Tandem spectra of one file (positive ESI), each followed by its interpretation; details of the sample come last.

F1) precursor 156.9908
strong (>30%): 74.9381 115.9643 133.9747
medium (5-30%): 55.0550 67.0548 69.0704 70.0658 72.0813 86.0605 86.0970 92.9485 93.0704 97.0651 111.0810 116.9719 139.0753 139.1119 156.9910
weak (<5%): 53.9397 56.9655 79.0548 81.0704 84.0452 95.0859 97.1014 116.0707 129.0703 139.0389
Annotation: Likely inorganic or metal-containing ion. RT 2.4 min.

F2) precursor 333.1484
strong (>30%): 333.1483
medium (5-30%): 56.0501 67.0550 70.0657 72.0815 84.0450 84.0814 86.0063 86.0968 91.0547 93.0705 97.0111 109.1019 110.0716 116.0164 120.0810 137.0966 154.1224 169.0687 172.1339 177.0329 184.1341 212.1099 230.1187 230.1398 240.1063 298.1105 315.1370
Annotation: Best ion formula, uncertain: C14H25N2O5S+. RT 2.3 min.
Assigned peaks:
- m/z 56.0501 C3H6N+
- m/z 67.0550 C5H7+
- m/z 70.0657 C4H8N+
- m/z 72.0815 C4H10N+
- m/z 84.0450 C4H6NO+
- m/z 84.0814 C5H10N+
- m/z 86.0063 C3H4NS+
- m/z 86.0968 C5H12N+
- m/z 91.0547 C7H7+
- m/z 93.0705 C7H9+
- m/z 97.0111 C5H5S+
- m/z 109.1019 C8H13+
- m/z 116.0164 C4H6NOS+
- m/z 120.0810 C8H10N+
- m/z 137.0966 C9H13O+ (C5H12N2O4S lost)
- m/z 154.1224 C9H16NO+ (C5H9NO4S lost)
- m/z 169.0687 C9H13OS+ (C5H12N2O4 lost)
- m/z 172.1339 C9H18NO2+ (C5H7NO3S lost)
- m/z 177.0329 C5H9N2O3S+ (C9H16O2 lost)
- m/z 184.1341 C10H18NO2+ (C4H7NO3S lost)
- m/z 212.1099 C11H18NOS+ (C3H7NO4 lost)
- m/z 230.1187 C14H16NO2+ (H9NO3S lost)
- m/z 230.1398 C11H20NO4+ (C3H5NOS lost)
- m/z 240.1063 C12H18NO2S+ (C2H7NO3 lost)
- m/z 298.1105 C14H20NO4S+ (H2O + NH3 lost)
- m/z 315.1370 C14H23N2O4S+ (H2O lost)
- m/z 333.1483 C14H25N2O5S+ (precursor)

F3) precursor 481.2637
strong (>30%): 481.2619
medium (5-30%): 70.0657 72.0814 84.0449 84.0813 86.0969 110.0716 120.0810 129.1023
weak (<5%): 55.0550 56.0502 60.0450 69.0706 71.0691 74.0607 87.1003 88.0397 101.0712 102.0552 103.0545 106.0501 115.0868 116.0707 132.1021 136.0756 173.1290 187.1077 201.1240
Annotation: Low-mass fragments fit 173.1290 C8H17N2O2+, 132.1021 C6H14NO2+, 120.0810 C8H10N+, 116.0707 C5H10NO2+, 110.0716 C5H8N3+, 102.0552 C4H8NO2+, 101.0712 C4H9N2O+, 88.0397 C3H6NO2+, 86.0969 C5H12N+, 84.0813 C5H10N+, 84.0449 C4H6NO+, 74.0607 C3H8NO+, 72.0814 C4H10N+, 70.0657 C4H8N+, 60.0450 C2H6NO+, 56.0502 C3H6N+, 55.0550 C4H7+. Possible markers: 120.0810 (phenylalanine immonium), 110.0716 (histidine immonium), 86.0969 (leucine or isoleucine immonium). Formula: undetermined. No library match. RT 2.3 min.

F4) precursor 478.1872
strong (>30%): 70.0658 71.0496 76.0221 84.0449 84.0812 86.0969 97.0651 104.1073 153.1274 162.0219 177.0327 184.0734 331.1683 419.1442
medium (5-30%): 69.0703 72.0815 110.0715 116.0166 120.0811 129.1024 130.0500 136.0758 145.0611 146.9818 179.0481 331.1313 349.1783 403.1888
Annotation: Low-mass fragments fit 145.0611 C5H9N2O3+, 136.0758 C8H10NO+, 130.0500 C5H8NO3+, 129.1024 C6H13N2O+, 120.0811 C8H10N+, 110.0715 C5H8N3+, 104.1073 C5H14NO+, 97.0651 C6H9O+, 86.0969 C5H12N+, 84.0812 C5H10N+, 84.0449 C4H6NO+, 72.0815 C4H10N+, 71.0496 C4H7O+, 70.0658 C4H8N+, 69.0703 C5H9+. Possible markers: 136.0758 (tyrosine immonium), 120.0811 (phenylalanine immonium), 110.0715 (histidine immonium). Formula: undetermined. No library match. RT 2.4 min.

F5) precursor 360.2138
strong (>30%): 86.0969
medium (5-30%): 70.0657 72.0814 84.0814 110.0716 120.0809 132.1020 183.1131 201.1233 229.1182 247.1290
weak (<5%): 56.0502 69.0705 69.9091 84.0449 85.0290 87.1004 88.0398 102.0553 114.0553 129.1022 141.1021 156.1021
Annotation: [M+H]+ of C16H29N3O6; a weak lead is Leu-Asp-Ile, CCC(C)C(NC(=O)C(CC(=O)O)NC(=O)C(N)CC(C)C)C(=O)O or something close to it. RT 2.3 min.
Assigned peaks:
- m/z 70.0657 C4H8N+
- m/z 72.0814 C4H10N+
- m/z 84.0814 C5H10N+
- m/z 86.0969 C5H12N+
- m/z 110.0716 C5H8N3+
- m/z 114.0553 C5H8NO2+
- m/z 120.0809 C8H10N+
- m/z 129.1022 C6H13N2O+
- m/z 132.1020 C6H14NO2+
- m/z 183.1131 C9H15N2O2+ (C7H15NO4 lost)
- m/z 201.1233 C9H17N2O3+ (C7H13NO3 lost)
- m/z 229.1182 C10H17N2O4+ (C6H13NO2 lost)
- m/z 247.1290 C10H19N2O5+ (C6H11NO lost)
Ranked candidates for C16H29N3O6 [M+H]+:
- Ile-Asp-Ile, CCC(C)C(N)C(=O)NC(CC(=O)O)C(=O)NC(C(=O)O)C(C)CC: 13%
- Leu-Asp-Ile, CCC(C)C(NC(=O)C(CC(=O)O)NC(=O)C(N)CC(C)C)C(=O)O: 8%
- Ile-Asp-Leu, CCC(C)C(N)C(=O)NC(CC(=O)O)C(=O)NC(CC(C)C)C(=O)O: 6%
- Leu-Asp-Leu, CC(C)CC(N)C(=O)NC(CC(=O)O)C(=O)NC(CC(C)C)C(=O)O: 6%
- not listed: 67%

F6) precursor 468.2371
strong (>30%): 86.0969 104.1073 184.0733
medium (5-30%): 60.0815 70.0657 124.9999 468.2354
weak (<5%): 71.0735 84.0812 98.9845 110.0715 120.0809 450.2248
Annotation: A weak lead: LPC 12:2;O2, C20H38NO9P, [M+H]+. RT 2.4 min.
Assigned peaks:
- m/z 60.0815 C3H10N+
- m/z 70.0657 C4H8N+
- m/z 86.0969 C5H12N+
- m/z 104.1073 C5H14NO+
- m/z 124.9999 C2H6O4P+
- m/z 184.0733 C5H15NO4P+
- m/z 468.2354 C20H39NO9P+ (precursor)

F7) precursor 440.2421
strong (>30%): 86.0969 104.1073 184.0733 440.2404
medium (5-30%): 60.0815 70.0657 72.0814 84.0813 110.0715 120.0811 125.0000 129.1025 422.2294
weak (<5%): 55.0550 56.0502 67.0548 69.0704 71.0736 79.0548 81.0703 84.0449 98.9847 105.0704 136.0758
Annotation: A weak lead: PC 11:0, C19H38NO8P, [M+H]+. RT 2.3 min.
Assigned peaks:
- m/z 60.0815 C3H10N+
- m/z 70.0657 C4H8N+
- m/z 72.0814 C4H10N+
- m/z 81.0703 C6H9+
- m/z 84.0449 C4H6NO+
- m/z 84.0813 C5H10N+
- m/z 86.0969 C5H12N+
- m/z 104.1073 C5H14NO+
- m/z 120.0811 C8H10N+
- m/z 125.0000 C2H6O4P+
- m/z 184.0733 C5H15NO4P+
- m/z 440.2404 C19H39NO8P+ (precursor)

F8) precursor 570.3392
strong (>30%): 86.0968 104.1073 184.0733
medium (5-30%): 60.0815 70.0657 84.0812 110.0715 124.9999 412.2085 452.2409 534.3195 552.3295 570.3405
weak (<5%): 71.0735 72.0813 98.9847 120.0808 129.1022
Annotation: A weak lead: LPC 18:1;O3, C26H52NO10P, [M+H]+. RT 2.4 min.
Assigned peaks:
- m/z 60.0815 C3H10N+
- m/z 70.0657 C4H8N+
- m/z 72.0813 C4H10N+
- m/z 84.0812 C5H10N+
- m/z 86.0968 C5H12N+
- m/z 104.1073 C5H14NO+
- m/z 124.9999 C2H6O4P+
- m/z 184.0733 C5H15NO4P+
- m/z 452.2409 C20H39NO8P+ (C6H14O2 lost)
- m/z 534.3195 C26H49NO8P+ (2 H2O lost)
- m/z 552.3295 C26H51NO9P+ (H2O lost)
- m/z 570.3405 C26H53NO10P+ (precursor)

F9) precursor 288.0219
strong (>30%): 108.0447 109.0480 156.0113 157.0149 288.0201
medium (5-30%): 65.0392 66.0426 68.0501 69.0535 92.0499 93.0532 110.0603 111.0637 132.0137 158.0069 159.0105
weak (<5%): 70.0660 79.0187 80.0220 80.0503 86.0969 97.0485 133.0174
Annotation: Low-mass fragments fit 108.0447 C6H6NO+, 68.0501 C4H6N+, 65.0392 C5H5+. Formula: undetermined. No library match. RT 2.3 min.

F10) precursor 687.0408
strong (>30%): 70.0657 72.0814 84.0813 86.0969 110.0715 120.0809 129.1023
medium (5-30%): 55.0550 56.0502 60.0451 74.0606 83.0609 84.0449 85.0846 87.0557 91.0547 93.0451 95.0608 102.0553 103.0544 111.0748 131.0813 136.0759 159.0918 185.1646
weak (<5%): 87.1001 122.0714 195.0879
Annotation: Low-mass fragments fit 159.0918 C10H11N2+, 136.0759 C8H10NO+, 131.0813 C5H11N2O2+, 120.0809 C8H10N+, 110.0715 C5H8N3+, 103.0544 C8H7+, 102.0553 C4H8NO2+, 95.0608 C5H7N2+, 93.0451 C5H5N2+, 91.0547 C7H7+, 87.0557 C3H7N2O+, 86.0969 C5H12N+, 84.0813 C5H10N+, 84.0449 C4H6NO+, 83.0609 C4H7N2+, 74.0606 C3H8NO+, 72.0814 C4H10N+, 70.0657 C4H8N+, 60.0451 C2H6NO+, 56.0502 C3H6N+, 55.0550 C4H7+. Possible markers: 136.0759 (tyrosine immonium), 120.0809 (phenylalanine immonium), 110.0715 (histidine immonium). Formula: undetermined. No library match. RT 2.5 min.

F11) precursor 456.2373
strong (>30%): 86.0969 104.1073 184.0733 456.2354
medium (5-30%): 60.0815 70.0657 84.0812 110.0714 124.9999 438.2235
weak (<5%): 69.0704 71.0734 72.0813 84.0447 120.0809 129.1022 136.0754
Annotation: Ion C19H39NO9P+, likely [M+H]+ of C19H38NO9P; structure open. Class: Glycerophospholipids. RT 2.4 min.
Assigned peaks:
- m/z 60.0815 C3H10N+
- m/z 70.0657 C4H8N+
- m/z 72.0813 C4H10N+
- m/z 84.0812 C5H10N+
- m/z 86.0969 C5H12N+
- m/z 104.1073 C5H14NO+
- m/z 124.9999 C2H6O4P+
- m/z 184.0733 C5H15NO4P+
- m/z 456.2354 C19H39NO9P+ (precursor)
Ranked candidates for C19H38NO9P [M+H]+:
- CCOC(=O)CCCCCCCC(=O)OCC(O)COP(=O)([O-])OCC[N+](C)(C)C (in silico): 13%
- not listed: 87%

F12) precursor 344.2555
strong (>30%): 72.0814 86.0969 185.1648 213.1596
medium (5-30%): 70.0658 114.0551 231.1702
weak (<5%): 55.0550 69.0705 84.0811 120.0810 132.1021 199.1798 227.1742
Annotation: [M+H]+ of C17H33N3O4; a weak lead is Val-Leu-Ile, CCC(C)C(NC(=O)C(CC(C)C)NC(=O)C(N)C(C)C)C(=O)O or something close to it. Class: Polypeptides. RT 2.3 min.
Assigned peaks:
- m/z 70.0658 C4H8N+
- m/z 72.0814 C4H10N+
- m/z 86.0969 C5H12N+
- m/z 114.0551 C5H8NO2+
- m/z 185.1648 C10H21N2O+ (C7H13NO3 lost)
- m/z 213.1596 C11H21N2O2+ (C6H13NO2 lost)
- m/z 231.1702 C11H23N2O3+ (C6H11NO lost)
Ranked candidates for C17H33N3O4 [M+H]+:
- Val-Ile-Ile, CCC(C)C(NC(=O)C(NC(=O)C(N)C(C)C)C(C)CC)C(=O)O: 6%
- Val-Ile-Leu, CCC(C)C(NC(=O)C(N)C(C)C)C(=O)NC(CC(C)C)C(=O)O: 4%
- Val-Leu-Ile, CCC(C)C(NC(=O)C(CC(C)C)NC(=O)C(N)C(C)C)C(=O)O: 3%
- not listed: 87%

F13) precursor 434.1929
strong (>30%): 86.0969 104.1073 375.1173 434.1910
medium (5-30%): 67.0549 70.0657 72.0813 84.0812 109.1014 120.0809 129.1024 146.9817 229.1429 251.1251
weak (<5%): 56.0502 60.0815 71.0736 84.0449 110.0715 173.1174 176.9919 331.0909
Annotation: A weak lead: LPC 9:1;O, C17H34NO8P, [M+Na]+. RT 2.3 min.
Assigned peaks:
- m/z 67.0549 C5H7+
- m/z 70.0657 C4H8N+
- m/z 72.0813 C4H10N+
- m/z 84.0812 C5H10N+
- m/z 86.0969 C5H12N+
- m/z 104.1073 C5H14NO+
- m/z 109.1014 C8H13+
- m/z 120.0809 C8H10N+
- m/z 146.9817 C2H5NaO4P+
- m/z 251.1251 C12H20NaO4+ (C5H14NO4P lost)
- m/z 375.1173 C14H25NaO8P+ (C3H9N lost)
- m/z 434.1910 C17H34NNaO8P+ (precursor)

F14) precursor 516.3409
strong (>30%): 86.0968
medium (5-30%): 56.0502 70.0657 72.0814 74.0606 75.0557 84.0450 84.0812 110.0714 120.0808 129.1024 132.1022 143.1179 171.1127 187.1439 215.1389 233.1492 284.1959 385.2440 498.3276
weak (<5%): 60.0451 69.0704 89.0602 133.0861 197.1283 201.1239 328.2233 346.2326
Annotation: Low-mass fragments fit 132.1022 C6H14NO2+, 129.1024 C6H13N2O+, 120.0808 C8H10N+, 110.0714 C5H8N3+, 86.0968 C5H12N+, 84.0812 C5H10N+, 84.0450 C4H6NO+, 75.0557 C2H7N2O+, 74.0606 C3H8NO+, 72.0814 C4H10N+, 70.0657 C4H8N+, 56.0502 C3H6N+. Possible markers: 70.0657 (proline immonium). Tentative formulas, best first: C29H46N3O5+ (88% of fragment height). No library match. RT 2.4 min.

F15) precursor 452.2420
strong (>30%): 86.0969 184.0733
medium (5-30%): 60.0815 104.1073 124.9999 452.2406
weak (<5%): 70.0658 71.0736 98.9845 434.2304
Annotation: Best ion formula, uncertain: C20H39NO8P+. Class: Glycerophospholipids. RT 2.4 min.
Assigned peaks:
- m/z 60.0815 C3H10N+
- m/z 86.0969 C5H12N+
- m/z 104.1073 C5H14NO+
- m/z 124.9999 C2H6O4P+
- m/z 184.0733 C5H15NO4P+
- m/z 452.2406 C20H39NO8P+ (precursor)

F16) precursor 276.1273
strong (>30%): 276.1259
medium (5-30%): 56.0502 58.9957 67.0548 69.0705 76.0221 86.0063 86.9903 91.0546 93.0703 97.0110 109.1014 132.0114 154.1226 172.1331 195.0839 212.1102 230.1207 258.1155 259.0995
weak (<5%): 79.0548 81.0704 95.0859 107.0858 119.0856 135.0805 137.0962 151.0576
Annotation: [M+H]+ of C12H21NO4S; best candidate, uncertain: 2-(7-carboxyheptyl)-1,3-thiazolidine-4-carboxylic acid, O=C(O)CCCCCCCC1NC(C(=O)O)CS1. Class: Carboxylic acids and derivatives. RT 2.3 min.
Assigned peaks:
- m/z 56.0502 C3H6N+
- m/z 58.9957 C2H3S+
- m/z 67.0548 C5H7+
- m/z 69.0705 C5H9+
- m/z 76.0221 C2H6NS+
- m/z 79.0548 C6H7+ (C6H15NO4S lost)
- m/z 81.0704 C6H9+ (C6H13NO4S lost)
- m/z 86.0063 C3H4NS+ (C9H18O4 lost)
- m/z 86.9903 C3H3OS+ (C9H19NO3 lost)
- m/z 91.0546 C7H7+ (C5H15NO4S lost)
- m/z 93.0703 C7H9+ (C5H13NO4S lost)
- m/z 95.0859 C7H11+ (C5H11NO4S lost)
- m/z 97.0110 C5H5S+ (C7H17NO4 lost)
- m/z 107.0858 C8H11+ (C4H11NO4S lost)
- m/z 109.1014 C8H13+ (C4H9NO4S lost)
- m/z 119.0856 C9H11+ (C3H11NO4S lost)
- m/z 132.0114 C4H6NO2S+ (C8H16O2 lost)
- m/z 135.0805 C9H11O+ (C3H11NO3S lost)
- m/z 137.0962 C9H13O+ (C3H9NO3S lost)
- m/z 151.0576 C9H11S+ (C3H11NO4 lost)
- m/z 154.1226 C9H16NO+ (C3H6O3S lost)
- m/z 172.1331 C9H18NO2+ (C3H4O2S lost)
- m/z 195.0839 C11H15OS+ (CH7NO3 lost)
- m/z 212.1102 C11H18NOS+ (CH2O2 + H2O lost)
- m/z 230.1207 C11H20NO2S+ (CH2O2 lost)
- m/z 258.1155 C12H20NO3S+ (H2O lost)
- m/z 259.0995 C12H19O4S+ (NH3 lost)
- m/z 276.1259 C12H22NO4S+ (precursor)
Ranked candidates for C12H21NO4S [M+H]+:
- 2-(7-carboxyheptyl)-1,3-thiazolidine-4-carboxylic acid, O=C(O)CCCCCCCC1NC(C(=O)O)CS1: 68%
- not listed: 32%

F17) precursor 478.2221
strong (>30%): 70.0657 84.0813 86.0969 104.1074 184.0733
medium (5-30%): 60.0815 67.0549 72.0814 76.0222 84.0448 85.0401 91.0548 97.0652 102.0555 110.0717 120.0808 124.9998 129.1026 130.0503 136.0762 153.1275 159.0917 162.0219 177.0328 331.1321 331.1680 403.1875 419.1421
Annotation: Low-mass fragments fit 159.0917 C10H11N2+, 136.0762 C8H10NO+, 130.0503 C5H8NO3+, 129.1026 C6H13N2O+, 120.0808 C8H10N+, 110.0717 C5H8N3+, 104.1074 C5H14NO+, 102.0555 C4H8NO2+, 97.0652 C6H9O+, 91.0548 C7H7+, 86.0969 C5H12N+, 85.0401 C3H5N2O+, 84.0813 C5H10N+, 84.0448 C4H6NO+, 72.0814 C4H10N+, 70.0657 C4H8N+, 67.0549 C5H7+, 60.0815 C3H10N+. Possible markers: 136.0762 (tyrosine immonium), 120.0808 (phenylalanine immonium), 110.0717 (histidine immonium). Formula: undetermined. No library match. RT 2.4 min.

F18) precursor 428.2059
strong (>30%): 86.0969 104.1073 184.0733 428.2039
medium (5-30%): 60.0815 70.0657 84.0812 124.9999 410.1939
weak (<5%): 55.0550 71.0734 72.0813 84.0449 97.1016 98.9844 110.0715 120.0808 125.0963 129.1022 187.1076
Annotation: Probably LPC 9:1;O2, C17H34NO9P, as [M+H]+. RT 2.2 min.
Assigned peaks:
- m/z 60.0815 C3H10N+
- m/z 70.0657 C4H8N+
- m/z 72.0813 C4H10N+
- m/z 84.0812 C5H10N+
- m/z 86.0969 C5H12N+
- m/z 104.1073 C5H14NO+
- m/z 120.0808 C8H10N+
- m/z 124.9999 C2H6O4P+
- m/z 184.0733 C5H15NO4P+
- m/z 410.1939 C17H33NO8P+ (H2O lost)
- m/z 428.2039 C17H35NO9P+ (precursor)

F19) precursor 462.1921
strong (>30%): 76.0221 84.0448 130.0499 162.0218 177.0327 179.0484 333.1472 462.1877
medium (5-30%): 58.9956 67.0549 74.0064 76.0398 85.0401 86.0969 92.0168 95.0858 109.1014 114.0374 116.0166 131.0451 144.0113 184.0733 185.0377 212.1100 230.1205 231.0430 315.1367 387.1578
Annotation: Ion C19H32N3O8S+, likely [M+H]+ of C19H31N3O8S; structure open. Class: Carboxylic acids and derivatives. RT 2.4 min.
Assigned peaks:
- m/z 58.9956 C2H3S+
- m/z 67.0549 C5H7+
- m/z 74.0064 C2H4NS+
- m/z 76.0221 C2H6NS+
- m/z 76.0398 C2H6NO2+
- m/z 84.0448 C4H6NO+
- m/z 85.0401 C3H5N2O+
- m/z 86.0969 C5H12N+
- m/z 92.0168 C2H6NOS+
- m/z 95.0858 C7H11+
- m/z 109.1014 C8H13+
- m/z 114.0374 C5H8NS+
- m/z 116.0166 C4H6NOS+
- m/z 130.0499 C5H8NO3+
- m/z 131.0451 C4H7N2O3+
- m/z 144.0113 C5H6NO2S+
- m/z 162.0218 C5H8NO3S+
- m/z 184.0733 C9H12O4+•
- m/z 185.0377 C7H9N2O2S+
- m/z 212.1100 C11H18NOS+
- m/z 387.1578 C17H27N2O6S+ (C2H5NO2 lost)
- m/z 462.1877 C19H32N3O8S+ (precursor)
Ranked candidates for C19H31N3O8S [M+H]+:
- CCCCCC1OC(=O)CC1SCC(NC(=O)CCC(N)C(=O)O)C(=O)NCC(=O)O (in silico): 8%
- CCCCC=CC(CC(=O)O)SCC(NC(=O)CCC(N)C(=O)O)C(=O)NCC(=O)O (in silico): 3%
- not listed: 89%

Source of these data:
Instrument: Q Exactive Plus
Run type: pooled QC
Method: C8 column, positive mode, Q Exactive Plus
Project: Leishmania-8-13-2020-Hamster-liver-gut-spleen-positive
